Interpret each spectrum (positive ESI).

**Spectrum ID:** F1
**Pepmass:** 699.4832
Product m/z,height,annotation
95.0862,9,C7H11+
109.1023,7,
161.1310,6,
261.2216,8,C18H29O+
311.2576,6,C19H35O3+
363.2127,39,C19H32NaO5+
419.2398,15,C22H36NaO6+
571.4734,67,C37H63O4+
572.4705,25,
573.4876,14,
574.4749,8,
575.5018,71,
576.5110,23,C37H68O4+•
699.4808,100,precursor
Call: Best ion formula, uncertain: C40H68NaO8+. A better scan would help confirm this. Confidence 0.81. Observed at 12.1 min.

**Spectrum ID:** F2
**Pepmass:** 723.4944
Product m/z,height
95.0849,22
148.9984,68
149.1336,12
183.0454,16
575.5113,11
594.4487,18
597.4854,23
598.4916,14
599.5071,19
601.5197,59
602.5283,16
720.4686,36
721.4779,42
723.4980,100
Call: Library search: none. No formula scored well. By mass alone: 95.0849 C7H11+. Observed at 12.1 min.

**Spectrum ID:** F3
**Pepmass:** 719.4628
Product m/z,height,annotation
135.1189,10,
147.1178,13,C11H15+
148.9995,81,
167.0074,24,C2H9NaO5P+
183.0418,13,
261.2175,19,
571.4701,11,
575.4996,17,
593.4471,25,
594.4617,16,
595.4675,11,C37H64NaO4+
597.4838,29,C37H66NaO4+
717.5286,20,
719.4643,100,precursor
Call: Best ion formula, uncertain: C39H69NaO8P+. Confidence 0.57. Observed at 12.1 min.
Chance of each structure for C39H69O8P [M+Na]+: 0.20 CCCC=CCC=CCCCCCCCC(=O)OCC(COP(=O)(O)OCC)OC(=O)CCCCCCCC=CCC=CCCCCC; 0.10 CCC=CCC=CCC=CCC=CCCC(=O)OC(COC(=O)CCCCCCCCCCCCCCCCC)COP(=O)(O)OCC; 0.70 something else

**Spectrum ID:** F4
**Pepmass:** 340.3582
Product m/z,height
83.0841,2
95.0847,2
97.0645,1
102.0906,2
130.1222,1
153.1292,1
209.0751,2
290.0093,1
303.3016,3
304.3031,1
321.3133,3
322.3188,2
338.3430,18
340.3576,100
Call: Best ion formula, uncertain: C22H46NO+. A better scan would help confirm this. Observed at 12.1 min.

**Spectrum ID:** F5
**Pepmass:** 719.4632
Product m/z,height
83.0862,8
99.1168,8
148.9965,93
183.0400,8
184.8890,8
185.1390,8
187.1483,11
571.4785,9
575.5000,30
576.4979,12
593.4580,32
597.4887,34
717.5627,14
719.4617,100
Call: Best ion formula, uncertain: C41H68O8P+. A better scan would help confirm this. Observed at 12.1 min.

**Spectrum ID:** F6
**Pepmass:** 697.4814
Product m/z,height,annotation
83.0851,11,C6H11+
97.1009,9,C7H13+
243.2062,7,
261.2179,8,
317.2454,10,
337.2737,8,C21H37O3+
363.2191,8,
381.1853,6,
571.4719,100,C37H63O4+
572.4755,51,
573.4843,24,
575.5059,75,C37H67O4+
576.4995,17,
695.4665,7,
Call: Likely formula C39H69O8P ([M+H]+, ion C39H70O8P+). Likely class: Glycerophospholipids. Confidence 0.80. Observed at 12.1 min.
Chance of each structure for C39H69O8P [M+H]+: 0.15 CCC=CCC=CCC=CCCCCCCCC(=O)OC(COC(=O)CCCCCCCC=CCCCCCC)COP(=O)(O)OCC; 0.12 CCC=CCC=CCC=CCCCCCCCCCC(=O)OC(COC(=O)CCCCCCCC=CCCCC)COP(=O)(O)OCC; 0.12 CCCC=CCC=CCCCCCCCC(=O)OCC(COP(=O)(O)OCC)OC(=O)CCCCCCCC=CCC=CCCCCC; 0.06 CCC=CCC=CCC=CCCCCCC(=O)OC(COC(=O)CCCCCCCC=CCCCCCCCC)COP(=O)(O)OCC; 0.06 CCC=CCC=CCC=CCC=CCCCCC(=O)OC(COC(=O)CCCCCCCCCCCCCCC)COP(=O)(O)OCC; 0.49 something else

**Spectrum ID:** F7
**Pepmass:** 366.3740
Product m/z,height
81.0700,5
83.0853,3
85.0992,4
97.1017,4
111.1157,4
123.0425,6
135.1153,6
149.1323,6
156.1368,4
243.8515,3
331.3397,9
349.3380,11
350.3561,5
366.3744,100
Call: The ion is C24H48NO+. A better scan would help confirm this. Observed at 12.1 min.

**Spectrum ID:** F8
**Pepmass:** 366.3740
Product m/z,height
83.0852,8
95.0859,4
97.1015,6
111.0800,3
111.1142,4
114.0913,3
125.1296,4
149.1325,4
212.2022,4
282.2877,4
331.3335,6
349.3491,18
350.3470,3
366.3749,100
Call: Best ion formula, uncertain: C24H48NO+. Observed at 12.1 min.

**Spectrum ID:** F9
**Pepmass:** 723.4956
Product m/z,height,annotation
95.0851,9,C7H11+
148.9978,53,C2H7NaO4P+
183.0418,12,
593.4512,8,
594.4641,11,
595.4635,7,
597.4782,18,
599.5036,14,C37H68NaO4+
601.5198,46,
602.5280,13,
719.4707,7,
720.4662,18,
721.4788,19,
723.4960,100,precursor
Call: Tentatively 1-palmitoyl-2-linoleoyl-glycero-3-phosphoethanol, CCCCCC=CCC=CCCCCCCCC(=O)OC(COC(=O)CCCCCCCCCCCCCCC)COP(=O)(O)OCC or a related isomer (C39H73O8P, [M+Na]+). A better scan would help confirm this. Confidence 0.54. Observed at 12.1 min.
Chance of each structure for C39H73O8P [M+Na]+: 0.19 1-palmitoyl-2-linoleoyl-glycero-3-phosphoethanol, CCCCCC=CCC=CCCCCCCCC(=O)OC(COC(=O)CCCCCCCCCCCCCCC)COP(=O)(O)OCC; 0.03 CCCCCC=CCC=CCCCCCCCC(=O)OC(COC(=O)C(C)CCCCCCCCCCCCC)COP(=O)(O)OCC; 0.03 CCCC=CCC=CCCCCCCCC(=O)OC(COC(=O)CCCCCCCCCCCCCCCCC)COP(=O)(O)OCC; 0.75 something else

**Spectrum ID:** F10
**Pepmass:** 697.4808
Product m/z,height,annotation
95.0865,13,C7H11+
97.1012,10,C7H13+
98.9846,13,H4O4P+
137.0979,9,
155.0100,13,C3H8O5P+
183.0425,16,C5H12O5P+
311.2571,15,C19H35O3+
313.2739,10,C19H37O3+
571.4741,100,C37H63O4+
572.4780,50,C37H64O4+•
573.5015,17,
574.4866,10,
575.5037,96,C37H67O4+
576.5038,19,
Call: Likely formula C39H69O8P ([M+H]+, ion C39H70O8P+). Likely class: Glycerophospholipids. Confidence 0.75. Observed at 12.1 min.
Chance of each structure for C39H69O8P [M+H]+: 0.10 CCCC=CCC=CCCCCCCCC(=O)OCC(COP(=O)(O)OCC)OC(=O)CCCCCCCC=CCC=CCCCCC; 0.09 CCC=CCC=CCC=CCCCCCCCCCC(=O)OC(COC(=O)CCCCCCCC=CCCCC)COP(=O)(O)OCC; 0.08 CCC=CCC=CCC=CCCCCCCCC(=O)OC(COC(=O)CCCCCCCC=CCCCCCC)COP(=O)(O)OCC; 0.07 CCC=CCC=CCC=CCC=CCCCCC(=O)OC(COC(=O)CCCCCCCCCCCCCCC)COP(=O)(O)OCC; 0.07 CCC=CCC=CCC=CCC=CCCCCCCC(=O)OC(COC(=O)CCCCCCCCCCCCC)COP(=O)(O)OCC; 0.59 something else

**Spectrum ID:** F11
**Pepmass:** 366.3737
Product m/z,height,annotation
83.0855,4,C6H11+
85.1028,3,
97.1022,6,
100.0782,4,
109.1028,4,
111.1164,5,C8H15+
123.1157,3,
137.1302,3,
142.1228,4,C8H16NO+
212.2015,3,C13H26NO+
331.3377,3,
349.3476,24,C24H45O+ (loss of NH3)
350.3499,3,
366.3737,100,precursor
Call: A weak lead: FA 24:1 amide, C24H47NO, [M+H]+. A better scan would help confirm this. Confidence 0.69. Observed at 12.1 min.

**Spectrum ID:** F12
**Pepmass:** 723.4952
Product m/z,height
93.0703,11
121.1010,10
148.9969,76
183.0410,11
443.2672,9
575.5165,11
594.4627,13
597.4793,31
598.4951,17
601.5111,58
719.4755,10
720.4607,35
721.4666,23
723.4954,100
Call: Best ion formula, uncertain: C41H72O8P+. A better scan would help confirm this. Observed at 12.1 min.

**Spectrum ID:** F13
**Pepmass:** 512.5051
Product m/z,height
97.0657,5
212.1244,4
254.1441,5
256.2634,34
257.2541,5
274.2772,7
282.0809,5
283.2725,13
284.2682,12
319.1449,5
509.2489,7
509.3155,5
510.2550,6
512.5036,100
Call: Best ion formula, uncertain: C32H66NO3+. Observed at 12.1 min.

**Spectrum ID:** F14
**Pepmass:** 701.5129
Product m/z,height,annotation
81.0676,9,
95.0841,6,
109.1026,8,
135.1145,6,
183.0428,10,
239.2398,6,
313.2710,6,
571.4724,10,C37H63O4+
572.4703,28,
573.4811,14,
574.4940,6,
575.5040,100,C37H67O4+
576.5073,66,
577.5042,12,
Call: Tentatively 1-palmitoyl-2-linoleoyl-glycero-3-phosphoethanol, CCCCCC=CCC=CCCCCCCCC(=O)OC(COC(=O)CCCCCCCCCCCCCCC)COP(=O)(O)OCC or a related isomer (C39H73O8P, [M+H]+). Likely class: Glycerophospholipids. A better scan would help confirm this. Confidence 0.69. Observed at 12.2 min.
Chance of each structure for C39H73O8P [M+H]+: 0.17 1-palmitoyl-2-linoleoyl-glycero-3-phosphoethanol, CCCCCC=CCC=CCCCCCCCC(=O)OC(COC(=O)CCCCCCCCCCCCCCC)COP(=O)(O)OCC; 0.04 CCCCCC=CCC=CCCCCCCCCCC(=O)OC(COC(=O)CCCCCCCCCCCCC)COP(=O)(O)OCC; 0.03 CCCCCC=CCC=CCCCCCCCC(=O)OCC(COP(=O)(O)OCC)OC(=O)CCCCCCCCCCCCCCC; 0.03 CCCCCCCC=CCCCCCCCC(=O)OCC(COP(=O)(O)OCC)OC(=O)CCCCCCCC=CCCCCCCC; 0.03 CCCCC=CCC=CCCCCCCCC(=O)OC(COC(=O)CCCCCCCCCCCCCCCC)COP(=O)(O)OCC; 0.70 something else

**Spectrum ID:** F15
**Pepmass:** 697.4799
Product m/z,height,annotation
107.0845,7,
145.1013,8,C11H13+
149.1307,7,
183.0376,16,
209.0808,9,C11H13O4+
311.2607,7,
313.2729,9,C19H37O3+
571.4709,100,C37H63O4+
572.4771,37,
573.4843,26,
574.4808,9,
575.5057,69,C37H67O4+
576.5083,10,
697.4771,9,precursor
Call: Tentatively CCC=CCC=CCC=CCCCCCCCC(=O)OC(COC(=O)CCCCCCCC=CCCCCCC)COP(=O)(O)OCC or a related isomer (C39H69O8P, [M+H]+). Likely class: Glycerophospholipids. Confidence 0.52. Observed at 12.2 min.
Chance of each structure for C39H69O8P [M+H]+: 0.33 CCC=CCC=CCC=CCCCCCCCC(=O)OC(COC(=O)CCCCCCCC=CCCCCCC)COP(=O)(O)OCC; 0.06 CCC=CCC=CCC=CCCCCCCCCCC(=O)OC(COC(=O)CCCCCCCC=CCCCC)COP(=O)(O)OCC; 0.04 CCC=CCC=CCC=CCCCCCCCC(=O)OCC(COP(=O)(O)OCC)OC(=O)CCCCCCCC=CCCCCCC (in silico); 0.57 something else

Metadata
Species: Citrus sinensis
Acquired on: maXis 4G
Preparation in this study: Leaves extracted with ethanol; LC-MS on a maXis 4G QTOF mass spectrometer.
Material: leaf
Extract: ethanol
Method: maXis 4G LC-MS
Data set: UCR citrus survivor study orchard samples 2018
